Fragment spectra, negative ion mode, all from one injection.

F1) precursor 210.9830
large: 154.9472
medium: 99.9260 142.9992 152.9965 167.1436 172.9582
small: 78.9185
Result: Likely inorganic or metal-containing ion. (p = 0.65) The spectrum may be mixed. RT 7.1 min. Energy setting: 40.

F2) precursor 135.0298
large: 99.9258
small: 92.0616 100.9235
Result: Best ion formula, uncertain: C4H7O5-. The spectrum may be mixed. RT 7.1 min. Energy setting: 40.

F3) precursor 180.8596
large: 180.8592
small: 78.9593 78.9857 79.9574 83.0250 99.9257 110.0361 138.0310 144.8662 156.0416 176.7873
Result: Likely inorganic or metal-containing ion. A better scan would help confirm this. (p = 0.78) The spectrum may be mixed. RT 7.1 min. Energy setting: 40.

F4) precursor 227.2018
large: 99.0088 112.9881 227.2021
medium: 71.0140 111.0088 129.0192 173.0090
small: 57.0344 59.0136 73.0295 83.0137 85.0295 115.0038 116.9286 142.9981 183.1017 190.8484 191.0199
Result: C14H27O2-; most likely C14H28O2 as [M-H]-. No structure assigned. Much of the strong signal is not assigned to this ion. The spectrum may be mixed. RT 7.1 min. Energy setting: 40.

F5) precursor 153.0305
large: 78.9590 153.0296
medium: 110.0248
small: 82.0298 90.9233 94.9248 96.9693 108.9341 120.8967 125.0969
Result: Losses from the precursor: HNCO to 110.0248. No formula scored well. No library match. RT 7.1 min. Energy setting: 40.

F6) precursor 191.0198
large: 71.0139 [C3H3O2- loss of C3H4O5] 87.0089 [C3H3O3- loss of C3H4O4] 129.0194 [C5H5O4- loss of CH2O3]
medium: 57.0343 [C3H5O- loss of C3H2O6] 59.0138 [C2H3O2- loss of C4H4O5] 67.0189 [C4H3O- loss of C2H4O6] 85.0294 [C4H5O2- loss of C2H2O5] 99.0089 [C4H3O3- loss of C2H4O4] 99.9259 101.0243 [C4H5O3- loss of C2H2O4]
small: 55.0187 [C3H3O- loss of C3H4O6] 73.0295 [C3H5O2- loss of C3H2O5] 83.0139 [C4H3O2- loss of C2H4O5] 111.0085 [C5H3O3- loss of CH4O4] 112.9884 [C4HO4- loss of C2H6O3] 144.8662 180.0545 191.0198 [precursor]
Result: Tentatively Citric acid, O=C(O)CC(O)(CC(=O)O)C(=O)O (C6H8O7, [M-H]-). (p = 0.66). RT 7.1 min. Energy setting: 40.
Structure candidates for C6H8O7 [M-H]-, most likely first: 0.66 Citric acid, O=C(O)CC(O)(CC(=O)O)C(=O)O; 0.05 Glucaro-1,4-lactone, O=C1OC(C(O)C(=O)O)C(O)C1O; 0.29 something else

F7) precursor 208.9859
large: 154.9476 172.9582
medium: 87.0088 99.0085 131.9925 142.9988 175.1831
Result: Ion formula C6H6ClO6-; adduct and structure open. Another ion of the same compound would help confirm this. Much of the strong signal is not assigned to this ion. The spectrum may be mixed. RT 7.1 min. Energy setting: 40.

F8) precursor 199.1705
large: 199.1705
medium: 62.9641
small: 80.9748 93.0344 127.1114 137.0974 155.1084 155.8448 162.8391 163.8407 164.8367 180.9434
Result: Best ion formula, uncertain: C12H23O2-. A better scan would help confirm this. The spectrum may be mixed. RT 7.1 min. Energy setting: 40.

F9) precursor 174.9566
large: 78.9591 [O3P- metaphosphate] 156.9461 [CH3O5P2- loss of H2O]
medium: 174.9569 [precursor]
small: 80.9170 116.9287
Result: [M-H]- of CH6O6P2, probably Medronic acid, O=P(O)(O)CP(=O)(O)O. Likely class: Organic phosphonic acids and derivatives. (p = 0.79). RT 7.1 min. Energy setting: 40.
Structure candidates for CH6O6P2 [M-H]-, most likely first: 0.79 Medronic acid, O=P(O)(O)CP(=O)(O)O; 0.05 [hydroxy(hydroxymethyl)phosphoryl]phosphonic acid, O=P(O)(O)P(=O)(O)CO; 0.16 something else

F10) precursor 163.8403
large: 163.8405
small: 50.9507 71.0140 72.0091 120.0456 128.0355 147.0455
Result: No formula scored well. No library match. RT 7.1 min. Energy setting: 40.

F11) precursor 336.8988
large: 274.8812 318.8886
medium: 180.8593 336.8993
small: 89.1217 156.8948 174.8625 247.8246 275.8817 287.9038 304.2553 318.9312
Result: Likely inorganic or metal-containing ion. (p = 0.80). RT 7.1 min. Energy setting: 40.

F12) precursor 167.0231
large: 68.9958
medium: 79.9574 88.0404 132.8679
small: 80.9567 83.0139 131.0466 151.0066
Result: Ion formula C4H8ClN2O3-; adduct and structure open. A better scan would help confirm this. Much of the strong signal is not assigned to this ion. The spectrum may be mixed. RT 7.1 min. Energy setting: 40.

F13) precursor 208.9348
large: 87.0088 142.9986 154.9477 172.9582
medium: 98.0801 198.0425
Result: Losses from the precursor: HCl to 172.9582. No formula scored well. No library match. RT 7.2 min. Energy setting: 40.

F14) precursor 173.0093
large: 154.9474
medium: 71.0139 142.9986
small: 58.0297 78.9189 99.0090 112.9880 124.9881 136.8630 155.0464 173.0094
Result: [M-H]- of C6H6O6, probably Dehydroascorbic acid, O=C1OC(C(O)CO)C(=O)C1=O. Much of the strong signal is not assigned to this ion. The spectrum may be mixed. RT 7.2 min. Energy setting: 40.

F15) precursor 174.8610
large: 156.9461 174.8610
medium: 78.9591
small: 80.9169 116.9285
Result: Likely inorganic or metal-containing ion. (p = 0.80) The spectrum may be mixed. RT 7.2 min. Energy setting: 40.

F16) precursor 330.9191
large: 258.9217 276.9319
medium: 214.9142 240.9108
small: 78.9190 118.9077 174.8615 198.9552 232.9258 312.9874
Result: Likely inorganic or metal-containing ion. (p = 0.80). RT 7.2 min. Energy setting: 40.

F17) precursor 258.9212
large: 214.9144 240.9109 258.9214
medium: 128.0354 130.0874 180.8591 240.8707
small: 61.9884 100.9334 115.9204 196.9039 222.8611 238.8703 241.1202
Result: Likely inorganic or metal-containing ion. (p = 0.80) The spectrum may be mixed. RT 7.2 min. Energy setting: 40.

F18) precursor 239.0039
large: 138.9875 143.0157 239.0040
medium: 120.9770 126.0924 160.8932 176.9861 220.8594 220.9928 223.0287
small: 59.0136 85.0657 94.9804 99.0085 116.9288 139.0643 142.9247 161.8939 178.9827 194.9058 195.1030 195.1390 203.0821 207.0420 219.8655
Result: Losses from the precursor: H2O to 220.9928. No formula scored well. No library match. The spectrum may be mixed. RT 7.2 min. Energy setting: 40.

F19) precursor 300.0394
large: 300.0399 [precursor]
medium: 96.9602 [HO4S-] 138.9709 [C2H3O5S- loss of C6H11NO4] 182.8602 198.9921 [C4H7O7S- loss of C4H7NO2]
small: 59.0138 [C2H3O2-] 61.9881 78.9188 79.9572 80.9650 [HO3S-] 100.0403 [C4H6NO2- loss of C4H8O7S] 160.9876 180.9815 [C4H5O6S- loss of C4H9NO3] 181.8573 275.7015
Result: Tentatively N-Acetylglucosamine 6-sulfate, CC(=O)NC1C(O)OC(COS(=O)(=O)O)C(O)C1O (C8H15NO9S, [M-H]-). Likely class: Organooxygen compounds. (p = 0.69). RT 7.2 min. Energy setting: 40.
Structure candidates for C8H15NO9S [M-H]-, most likely first: 0.69 N-Acetylglucosamine 6-sulfate, CC(=O)NC1C(O)OC(COS(=O)(=O)O)C(O)C1O; 0.03 N-Acetylgalactosamine 6-sulfate, CC(=O)NC(C=O)C(O)C(O)C(O)COS(=O)(=O)O; 0.28 something else

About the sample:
Acquired on: Thermo Q Exactive HF-X Orbitrap
Sample metadata: method: negative ion data-dependent MS/MS; run type: pooled QC; material: Blood (serum); chromatography: HILIC; SeQuant ZIC- pHILIC (150 x 2.1mm,5um)
Data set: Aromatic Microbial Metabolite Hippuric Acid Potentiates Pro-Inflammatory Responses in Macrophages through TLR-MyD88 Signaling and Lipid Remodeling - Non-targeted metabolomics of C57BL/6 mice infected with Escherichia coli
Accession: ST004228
